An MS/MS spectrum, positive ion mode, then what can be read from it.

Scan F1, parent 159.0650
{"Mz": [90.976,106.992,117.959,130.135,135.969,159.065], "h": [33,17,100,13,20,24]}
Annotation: Best ion formula, uncertain: C7H11O4+. RT 2.7 min.

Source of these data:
Instrument: Q Exactive
Run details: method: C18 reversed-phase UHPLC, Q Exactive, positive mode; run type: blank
Study: SEED - Rat Cecum
